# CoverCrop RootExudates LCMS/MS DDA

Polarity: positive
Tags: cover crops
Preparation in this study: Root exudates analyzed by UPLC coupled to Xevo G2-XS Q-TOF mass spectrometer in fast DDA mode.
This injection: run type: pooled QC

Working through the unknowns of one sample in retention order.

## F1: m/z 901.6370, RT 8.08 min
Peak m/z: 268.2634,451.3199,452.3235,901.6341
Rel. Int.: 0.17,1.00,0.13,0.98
annotation: C17H34NO+,-,-,precursor
-> Best ion formula, uncertain: C44H93N4O10S2+. (p = 0.71)

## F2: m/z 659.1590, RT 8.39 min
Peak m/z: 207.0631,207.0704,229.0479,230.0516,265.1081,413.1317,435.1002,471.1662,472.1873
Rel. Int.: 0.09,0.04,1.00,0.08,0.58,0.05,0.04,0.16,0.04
annotation: -,-,-,-,C14H17O5+,C15H25O13+,-,-,-
-> Best ion formula, uncertain: C29H32NaO16+. This scan alone may not settle the call. (p = 0.71)

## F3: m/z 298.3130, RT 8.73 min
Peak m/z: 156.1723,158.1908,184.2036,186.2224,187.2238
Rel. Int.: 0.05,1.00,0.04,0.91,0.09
annotation: -,C10H24N+,-,C12H28N+,-
-> The ion is C19H40NO+. This scan alone may not settle the call. (p = 0.91).
Chance of each structure for C19H39NO [M+H]+: N-decylnonanamide, CCCCCCCCCCNC(=O)CCCCCCCC: 0.10; N-decyl-7-methyloctanamide, CCCCCCCCCCNC(=O)CCCCCC(C)C: 0.05; other: 0.85

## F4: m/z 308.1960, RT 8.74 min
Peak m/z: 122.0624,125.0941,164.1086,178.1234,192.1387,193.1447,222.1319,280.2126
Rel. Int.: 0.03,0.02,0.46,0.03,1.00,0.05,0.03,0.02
annotation: -,-,C10H14NO+,-,C12H18NO+,-,-,-
-> Best ion formula, uncertain: C16H26N3O3+. This scan alone may not settle the call. (p = 0.74)

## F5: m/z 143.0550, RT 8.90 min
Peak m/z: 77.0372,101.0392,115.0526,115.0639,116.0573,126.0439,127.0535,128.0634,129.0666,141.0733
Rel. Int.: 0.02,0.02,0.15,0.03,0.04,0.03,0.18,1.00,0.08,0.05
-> Best ion formula, uncertain: C4H7N4O2+. Much of the strong signal is not assigned to this ion.

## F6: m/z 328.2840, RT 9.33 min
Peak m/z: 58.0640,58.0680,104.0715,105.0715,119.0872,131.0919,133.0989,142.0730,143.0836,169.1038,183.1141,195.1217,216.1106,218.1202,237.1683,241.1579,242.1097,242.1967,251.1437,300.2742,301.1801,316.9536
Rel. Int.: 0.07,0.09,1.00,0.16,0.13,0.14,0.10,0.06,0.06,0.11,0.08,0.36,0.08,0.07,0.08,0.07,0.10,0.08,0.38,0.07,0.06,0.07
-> Best ion formula, uncertain: C19H38NO3+. This scan alone may not settle the call.

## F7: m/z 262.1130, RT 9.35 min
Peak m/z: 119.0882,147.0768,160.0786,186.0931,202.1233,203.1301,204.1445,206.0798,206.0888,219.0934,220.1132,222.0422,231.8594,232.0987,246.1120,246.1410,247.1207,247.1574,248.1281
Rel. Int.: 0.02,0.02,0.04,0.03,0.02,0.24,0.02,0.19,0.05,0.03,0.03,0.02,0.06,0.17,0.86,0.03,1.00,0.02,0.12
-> Reads as calcium adduct ion (CaC10H24NO2S+). (p = 0.55)

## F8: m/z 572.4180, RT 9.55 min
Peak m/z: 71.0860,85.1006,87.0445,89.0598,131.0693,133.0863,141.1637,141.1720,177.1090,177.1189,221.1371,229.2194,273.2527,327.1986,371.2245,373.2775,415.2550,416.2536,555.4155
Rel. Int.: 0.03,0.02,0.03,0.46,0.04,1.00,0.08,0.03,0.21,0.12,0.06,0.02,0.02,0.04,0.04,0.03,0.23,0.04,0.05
annotation: -,-,-,-,-,-,C10H21+,-,-,-,-,-,-,C14H31O8+,-,-,-,-,-
-> Best ion formula, uncertain: C31H58NO8+. This scan alone may not settle the call. (p = 0.68)

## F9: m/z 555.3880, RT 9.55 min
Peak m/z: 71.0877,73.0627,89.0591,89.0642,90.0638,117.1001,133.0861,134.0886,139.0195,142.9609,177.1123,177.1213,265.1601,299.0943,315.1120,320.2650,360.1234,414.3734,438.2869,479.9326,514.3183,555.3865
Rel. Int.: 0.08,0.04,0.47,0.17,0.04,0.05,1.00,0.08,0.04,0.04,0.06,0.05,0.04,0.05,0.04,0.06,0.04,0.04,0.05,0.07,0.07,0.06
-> Best ion formula, uncertain: C31H55O8+. Another ion of the same compound would help confirm this. (p = 0.74)

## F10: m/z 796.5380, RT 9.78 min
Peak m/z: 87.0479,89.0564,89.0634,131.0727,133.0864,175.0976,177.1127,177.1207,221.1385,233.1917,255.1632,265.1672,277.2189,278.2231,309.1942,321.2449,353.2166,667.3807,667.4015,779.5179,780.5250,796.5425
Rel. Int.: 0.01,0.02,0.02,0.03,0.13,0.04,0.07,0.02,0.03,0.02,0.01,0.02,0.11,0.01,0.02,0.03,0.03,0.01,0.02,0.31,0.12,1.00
annotation: -,-,-,-,C6H13O3+,C8H15O4+,C8H17O4+,-,C10H21O5+,C16H25O+,-,-,C18H29O2+,-,-,-,C16H33O8+,-,-,C40H75O14+ (NH3 lost),-,precursor
-> Tentatively Triton X-100.13, CC(C)(C)CC(C)(C)c1ccc(OCCOCCOCCOCCOCCOCCOCCOCCOCCOCCOCCOCCOCCO)cc1 (C40H74O14, [M+NH4]+). (p = 0.64).
Chance of each structure for C40H74O14 [M+NH4]+: Triton X-100.13, CC(C)(C)CC(C)(C)c1ccc(OCCOCCOCCOCCOCCOCCOCCOCCOCCOCCOCCOCCOCCO)cc1: 0.64; other: 0.36

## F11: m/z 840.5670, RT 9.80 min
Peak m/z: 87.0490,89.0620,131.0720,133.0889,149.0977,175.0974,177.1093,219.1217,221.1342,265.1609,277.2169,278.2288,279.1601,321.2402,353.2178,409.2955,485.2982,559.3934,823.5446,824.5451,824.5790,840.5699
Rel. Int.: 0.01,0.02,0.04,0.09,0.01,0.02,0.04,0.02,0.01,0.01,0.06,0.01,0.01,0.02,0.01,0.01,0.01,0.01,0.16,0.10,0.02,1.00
annotation: -,-,-,-,C10H13O+,C8H15O4+,-,C10H19O5+,C17H17+,C19H21O+,C18H29O2+,-,C16H23O4+,C20H33O3+,C16H33O8+,C24H41O5+,C22H45O11+,-,C42H79O15+ (NH3 lost),-,-,precursor
-> Best ion formula, uncertain: C42H82NO15+. (p = 0.83)

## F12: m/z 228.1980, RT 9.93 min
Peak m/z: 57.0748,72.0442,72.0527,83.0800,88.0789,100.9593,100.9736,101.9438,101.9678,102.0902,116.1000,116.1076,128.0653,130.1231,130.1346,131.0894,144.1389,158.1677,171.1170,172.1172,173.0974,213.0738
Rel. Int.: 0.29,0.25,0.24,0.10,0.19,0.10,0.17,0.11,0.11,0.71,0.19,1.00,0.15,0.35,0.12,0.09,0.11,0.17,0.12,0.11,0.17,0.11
annotation: -,C3H6NO+,-,-,-,-,-,-,-,C5H12NO+,-,C6H14NO+,-,C7H16NO+ (C6H10O lost),-,-,C8H18NO+ (C5H8O lost),-,-,-,-,-
-> Best ion formula, uncertain: C13H26NO2+. (p = 0.57)

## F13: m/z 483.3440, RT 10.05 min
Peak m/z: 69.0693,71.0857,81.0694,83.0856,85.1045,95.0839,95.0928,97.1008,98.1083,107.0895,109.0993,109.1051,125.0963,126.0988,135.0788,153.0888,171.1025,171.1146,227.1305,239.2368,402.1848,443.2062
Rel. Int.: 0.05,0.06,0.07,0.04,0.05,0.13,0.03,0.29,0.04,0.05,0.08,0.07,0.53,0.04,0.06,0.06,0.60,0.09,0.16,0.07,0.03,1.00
annotation: C5H9+,C5H11+,C6H9+,C6H11+,-,-,-,C7H13+,-,-,-,-,C8H13O+,-,-,-,C9H15O3+,-,-,C16H31O+,-,-
-> Best ion formula, uncertain: C26H47N2O6+. The call may need more than this one scan. (p = 0.61).
Chance of each structure for C26H43NO6 [M+NH4]+: glycohyocholic acid, CC(CCC(=O)NCC(=O)O)C1CCC2C3C(O)C(O)C4CC(O)CCC4(C)C3CCC12C: 0.08; CC(CCC(=O)NCC(=O)O)C1CCC2C3(O)CCC4CC(O)CCC4(C)C3CC(O)C12C: 0.04; glycocholic acid, CC(CCC(=O)NCC(=O)O)C1CCC2C3C(O)CC4CC(O)CCC4(C)C3CC(O)C12C: 0.03; other: 0.85

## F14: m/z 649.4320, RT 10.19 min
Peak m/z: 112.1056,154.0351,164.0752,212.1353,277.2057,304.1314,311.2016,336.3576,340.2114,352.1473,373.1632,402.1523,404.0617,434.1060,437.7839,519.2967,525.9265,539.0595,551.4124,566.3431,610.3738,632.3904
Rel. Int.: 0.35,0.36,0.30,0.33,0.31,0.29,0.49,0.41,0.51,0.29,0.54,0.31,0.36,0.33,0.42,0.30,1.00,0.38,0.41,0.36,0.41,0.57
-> Best ion formula, uncertain: C35H62NaO9+. Another ion of the same compound would help confirm this.

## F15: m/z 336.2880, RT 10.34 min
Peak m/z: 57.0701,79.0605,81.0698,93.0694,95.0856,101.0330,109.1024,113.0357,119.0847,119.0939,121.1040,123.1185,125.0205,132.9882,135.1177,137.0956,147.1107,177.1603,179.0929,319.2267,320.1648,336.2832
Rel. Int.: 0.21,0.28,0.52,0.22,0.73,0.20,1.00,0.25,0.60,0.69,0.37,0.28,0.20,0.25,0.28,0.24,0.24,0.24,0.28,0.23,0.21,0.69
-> Best ion formula, uncertain: C21H38NO2+.

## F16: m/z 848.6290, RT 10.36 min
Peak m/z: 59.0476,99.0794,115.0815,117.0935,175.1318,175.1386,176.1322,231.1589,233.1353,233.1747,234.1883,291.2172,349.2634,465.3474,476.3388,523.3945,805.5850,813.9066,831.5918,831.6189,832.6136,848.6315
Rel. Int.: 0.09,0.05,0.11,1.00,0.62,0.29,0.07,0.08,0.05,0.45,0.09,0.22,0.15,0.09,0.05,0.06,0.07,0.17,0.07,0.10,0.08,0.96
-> Best ion formula, uncertain: C42H90NO15+.

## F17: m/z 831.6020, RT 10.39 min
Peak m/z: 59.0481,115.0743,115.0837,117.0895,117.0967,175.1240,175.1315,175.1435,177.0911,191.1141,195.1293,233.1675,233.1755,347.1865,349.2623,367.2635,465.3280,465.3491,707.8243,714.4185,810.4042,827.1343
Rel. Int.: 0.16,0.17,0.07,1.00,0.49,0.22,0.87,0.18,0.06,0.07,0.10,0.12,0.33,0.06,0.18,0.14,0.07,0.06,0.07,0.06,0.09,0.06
annotation: C3H7O+,C6H11O2+,-,C6H13O2+,-,-,C9H19O3+,-,C11H13O2+,-,-,-,C12H25O4+,C20H27O5+,-,C25H35O2+,-,-,-,-,-,-
-> Tentatively CC(O)COC(C)COC(C)COC(C)COC(C)COC(C)COC(C)COC(C)COC(C)COC(C)COC(C)COC(C)COC(C)COC(C)CO (C42H86O15, [M+H]+). This scan alone may not settle the call. (p = 0.68).
Chance of each structure for C42H86O15 [M+H]+: CC(O)COC(C)COC(C)COC(C)COC(C)COC(C)COC(C)COC(C)COC(C)COC(C)COC(C)COC(C)COC(C)COC(C)CO: 0.68; other: 0.32

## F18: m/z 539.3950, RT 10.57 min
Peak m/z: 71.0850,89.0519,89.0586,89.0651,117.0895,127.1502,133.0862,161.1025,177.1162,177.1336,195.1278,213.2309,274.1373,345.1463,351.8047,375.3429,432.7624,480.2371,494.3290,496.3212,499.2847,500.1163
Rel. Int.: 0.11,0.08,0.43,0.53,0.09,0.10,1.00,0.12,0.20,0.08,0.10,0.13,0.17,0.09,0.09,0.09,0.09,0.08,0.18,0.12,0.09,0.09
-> Best ion formula, uncertain: C31H55O7+. Another ion of the same compound would help confirm this.

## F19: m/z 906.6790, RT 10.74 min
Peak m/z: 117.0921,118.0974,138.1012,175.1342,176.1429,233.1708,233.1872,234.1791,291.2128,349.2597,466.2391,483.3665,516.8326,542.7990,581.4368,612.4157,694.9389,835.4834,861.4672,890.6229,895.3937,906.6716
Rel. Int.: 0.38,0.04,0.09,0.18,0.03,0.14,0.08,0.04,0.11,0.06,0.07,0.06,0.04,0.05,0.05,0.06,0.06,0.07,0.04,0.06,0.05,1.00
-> Best ion formula, uncertain: C45H96NO16+. This scan alone may not settle the call.

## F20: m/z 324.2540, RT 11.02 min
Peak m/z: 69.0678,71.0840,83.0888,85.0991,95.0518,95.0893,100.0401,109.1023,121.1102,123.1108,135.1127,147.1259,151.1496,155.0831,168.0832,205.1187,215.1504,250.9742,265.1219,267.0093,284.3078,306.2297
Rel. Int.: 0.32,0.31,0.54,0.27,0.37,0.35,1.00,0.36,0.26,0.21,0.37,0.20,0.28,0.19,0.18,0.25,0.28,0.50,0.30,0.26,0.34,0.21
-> Best ion formula, uncertain: C19H34NO3+.

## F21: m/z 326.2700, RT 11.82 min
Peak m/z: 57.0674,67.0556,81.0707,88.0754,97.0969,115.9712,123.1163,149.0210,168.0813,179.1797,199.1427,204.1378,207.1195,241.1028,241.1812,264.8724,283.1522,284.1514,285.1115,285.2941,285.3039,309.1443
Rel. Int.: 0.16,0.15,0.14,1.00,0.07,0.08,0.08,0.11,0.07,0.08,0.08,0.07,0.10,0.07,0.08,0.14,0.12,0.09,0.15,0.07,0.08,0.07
annotation: -,C5H7+,C6H9+,C4H10NO+,-,-,C9H15+,-,-,C13H23+,-,-,-,-,C14H25O3+ (C5H11N lost),-,-,-,-,-,-,-
-> Best ion formula, uncertain: C19H36NO3+. (p = 0.62)

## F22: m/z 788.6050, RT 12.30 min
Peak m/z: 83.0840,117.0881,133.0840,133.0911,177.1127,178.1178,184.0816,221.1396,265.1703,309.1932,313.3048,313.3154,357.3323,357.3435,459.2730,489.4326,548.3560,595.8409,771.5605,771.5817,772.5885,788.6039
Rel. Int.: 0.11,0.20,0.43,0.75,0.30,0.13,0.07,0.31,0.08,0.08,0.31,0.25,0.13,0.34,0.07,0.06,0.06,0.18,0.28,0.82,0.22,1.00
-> Ion C40H86NO13+, likely [M+NH4]+ of C40H82O13; structure open.
